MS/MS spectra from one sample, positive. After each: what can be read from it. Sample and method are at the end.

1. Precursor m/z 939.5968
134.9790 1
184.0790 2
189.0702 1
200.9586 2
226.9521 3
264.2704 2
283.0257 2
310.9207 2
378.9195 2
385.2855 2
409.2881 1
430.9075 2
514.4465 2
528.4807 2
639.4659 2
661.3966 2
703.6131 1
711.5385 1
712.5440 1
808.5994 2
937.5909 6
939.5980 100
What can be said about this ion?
Tentative composition C49H89NaO13P+. This scan alone may not settle the call. Retention time: 514 s.
Peak assignments: 189.0702 C15H9+; 939.5980 precursor

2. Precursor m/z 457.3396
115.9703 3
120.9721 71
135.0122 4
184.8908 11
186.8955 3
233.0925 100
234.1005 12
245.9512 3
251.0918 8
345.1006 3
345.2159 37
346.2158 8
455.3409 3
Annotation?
Tentative composition C24H51NaO4P+. This scan alone may not settle the call. Retention time: 521 s.

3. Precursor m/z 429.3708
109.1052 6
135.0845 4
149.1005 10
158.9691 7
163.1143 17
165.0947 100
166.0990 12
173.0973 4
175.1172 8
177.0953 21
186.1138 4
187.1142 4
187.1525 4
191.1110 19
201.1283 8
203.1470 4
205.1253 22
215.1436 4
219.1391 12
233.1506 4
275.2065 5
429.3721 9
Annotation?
The ion is C29H49O2+. This scan alone may not settle the call. Some main peaks are unassigned, so the spectrum may be mixed. Retention time: 529 s.

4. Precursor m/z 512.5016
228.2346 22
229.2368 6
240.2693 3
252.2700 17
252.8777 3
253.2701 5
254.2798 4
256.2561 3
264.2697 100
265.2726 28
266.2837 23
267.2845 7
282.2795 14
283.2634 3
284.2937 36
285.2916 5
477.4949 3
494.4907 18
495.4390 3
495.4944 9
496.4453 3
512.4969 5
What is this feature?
C32H66NO3+; most likely C32H65NO3 as [M+H]+. No structure assigned. Retention time: 544 s.
Peak assignments: 252.2700 C17H34N+; 264.2697 C18H34N+; 266.2837 C18H36N+; 282.2795 C18H36NO+; 284.2937 C18H38NO+; 494.4907 C32H64NO2+ (H2O lost); 512.4969 precursor

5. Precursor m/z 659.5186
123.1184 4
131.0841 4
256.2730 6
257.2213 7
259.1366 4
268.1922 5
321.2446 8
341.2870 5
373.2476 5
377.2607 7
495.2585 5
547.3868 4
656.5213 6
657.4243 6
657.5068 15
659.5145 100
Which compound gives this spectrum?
The ion is C39H72NaO6+. This scan alone may not settle the call. Retention time: 551 s.

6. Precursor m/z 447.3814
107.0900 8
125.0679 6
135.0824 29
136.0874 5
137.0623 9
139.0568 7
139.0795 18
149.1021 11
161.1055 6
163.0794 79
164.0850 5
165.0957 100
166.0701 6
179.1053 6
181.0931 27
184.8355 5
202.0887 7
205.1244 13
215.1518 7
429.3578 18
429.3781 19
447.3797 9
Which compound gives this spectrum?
Tentative composition C29H51O3+. Some main peaks are unassigned, so the spectrum may be mixed. Retention time: 552 s.

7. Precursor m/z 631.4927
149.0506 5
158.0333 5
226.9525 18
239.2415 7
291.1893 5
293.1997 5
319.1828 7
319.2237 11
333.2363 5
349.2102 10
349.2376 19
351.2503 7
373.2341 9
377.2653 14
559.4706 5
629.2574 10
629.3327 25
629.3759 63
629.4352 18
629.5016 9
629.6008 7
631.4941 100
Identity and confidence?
The ion is C37H68NaO6+. This scan alone may not settle the call. Retention time: 555 s.

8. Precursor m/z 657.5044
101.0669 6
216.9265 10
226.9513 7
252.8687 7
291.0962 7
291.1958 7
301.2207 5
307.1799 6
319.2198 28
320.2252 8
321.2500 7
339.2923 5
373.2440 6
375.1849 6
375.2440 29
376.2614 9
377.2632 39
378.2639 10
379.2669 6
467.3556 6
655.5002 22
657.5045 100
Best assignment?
Tentative composition C39H70NaO6+. This scan alone may not settle the call. Retention time: 559 s.

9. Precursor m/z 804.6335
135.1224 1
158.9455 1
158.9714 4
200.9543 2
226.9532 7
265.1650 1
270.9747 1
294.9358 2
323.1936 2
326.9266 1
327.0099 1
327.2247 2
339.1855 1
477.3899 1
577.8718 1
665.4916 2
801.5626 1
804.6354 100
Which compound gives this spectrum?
Tentative composition C46H87NNaO8+. This ion alone may not settle the call. Retention time: 573 s.

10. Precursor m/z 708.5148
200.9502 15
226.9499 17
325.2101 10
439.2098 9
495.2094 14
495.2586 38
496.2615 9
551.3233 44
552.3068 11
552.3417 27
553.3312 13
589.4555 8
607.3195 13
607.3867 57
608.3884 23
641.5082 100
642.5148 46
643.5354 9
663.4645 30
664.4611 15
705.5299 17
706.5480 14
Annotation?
Formula candidates: C37H75NO9P+ 0.20. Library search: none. Retention time: 592 s.

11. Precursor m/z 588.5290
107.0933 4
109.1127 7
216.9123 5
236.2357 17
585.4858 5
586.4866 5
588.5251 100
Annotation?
The ion is C36H71NNaO3+. This ion alone may not settle the call. Retention time: 595 s.

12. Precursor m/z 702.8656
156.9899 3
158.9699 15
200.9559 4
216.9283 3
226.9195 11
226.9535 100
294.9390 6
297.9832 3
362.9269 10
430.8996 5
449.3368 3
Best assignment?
Probably not a sample metabolite as such: salt cluster ion, C10O10F15Na6+. Retention time: 608 s.

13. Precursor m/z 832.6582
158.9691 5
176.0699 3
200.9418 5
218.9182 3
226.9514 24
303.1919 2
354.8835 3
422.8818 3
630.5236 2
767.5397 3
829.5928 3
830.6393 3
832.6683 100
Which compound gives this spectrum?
The ion is C48H91NNaO8+. This ion alone may not settle the call. Retention time: 609 s.

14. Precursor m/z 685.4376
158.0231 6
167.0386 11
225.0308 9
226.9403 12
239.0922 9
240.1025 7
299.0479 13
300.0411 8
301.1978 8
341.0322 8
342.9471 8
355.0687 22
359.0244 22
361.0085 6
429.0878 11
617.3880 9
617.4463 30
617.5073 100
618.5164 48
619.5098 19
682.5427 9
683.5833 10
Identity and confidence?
Reads as siloxane background ion. This scan alone may not settle the call. Retention time: 618 s.

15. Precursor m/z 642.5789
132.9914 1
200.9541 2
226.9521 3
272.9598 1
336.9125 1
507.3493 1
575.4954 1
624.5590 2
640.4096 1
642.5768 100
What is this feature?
Tentative composition C42H76NO3+. This scan alone may not settle the call. Retention time: 631 s.

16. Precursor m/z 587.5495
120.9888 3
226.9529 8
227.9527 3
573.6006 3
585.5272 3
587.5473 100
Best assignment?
Reads as inorganic or metal-containing ion. This scan alone may not settle the call. Retention time: 636 s.

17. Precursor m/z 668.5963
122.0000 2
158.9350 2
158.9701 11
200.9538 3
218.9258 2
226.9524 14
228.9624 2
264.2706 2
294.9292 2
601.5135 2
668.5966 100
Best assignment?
Reads as inorganic or metal-containing ion. Retention time: 638 s.

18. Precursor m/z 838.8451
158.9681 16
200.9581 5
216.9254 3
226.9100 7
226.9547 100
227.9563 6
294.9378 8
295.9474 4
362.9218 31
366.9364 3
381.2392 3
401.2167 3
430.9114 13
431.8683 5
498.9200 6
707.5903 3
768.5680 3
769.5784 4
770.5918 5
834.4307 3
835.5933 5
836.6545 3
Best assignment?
Probably not a sample metabolite as such: salt cluster ion, C12H8O20F6Na11+. Retention time: 644 s.

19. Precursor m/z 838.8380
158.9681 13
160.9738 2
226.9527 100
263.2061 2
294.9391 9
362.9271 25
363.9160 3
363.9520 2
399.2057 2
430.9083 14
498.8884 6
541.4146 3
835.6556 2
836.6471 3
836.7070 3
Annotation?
Probably not a sample metabolite as such: salt cluster ion, C12H8O20F6Na11+. Retention time: 645 s.

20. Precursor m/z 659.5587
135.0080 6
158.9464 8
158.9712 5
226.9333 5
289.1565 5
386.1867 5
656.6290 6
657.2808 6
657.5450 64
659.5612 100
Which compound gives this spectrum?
Tentative composition C42H75O5+. Retention time: 652 s.

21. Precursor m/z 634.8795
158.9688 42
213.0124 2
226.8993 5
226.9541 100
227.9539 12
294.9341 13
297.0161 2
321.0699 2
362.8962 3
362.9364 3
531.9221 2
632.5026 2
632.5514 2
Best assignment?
Reads as inorganic or metal-containing ion. Retention time: 654 s.

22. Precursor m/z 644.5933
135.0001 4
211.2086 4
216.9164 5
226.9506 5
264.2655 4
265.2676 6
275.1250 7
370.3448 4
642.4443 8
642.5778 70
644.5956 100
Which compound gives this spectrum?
Tentative composition C40H79NNaO3+. This ion alone may not settle the call. Retention time: 656 s.

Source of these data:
Source given for the study: animalia
Acquired on: maXis
Preparation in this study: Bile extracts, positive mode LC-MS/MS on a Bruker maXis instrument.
Material: bile
Method: positive mode LC-MS/MS, maXis
Study: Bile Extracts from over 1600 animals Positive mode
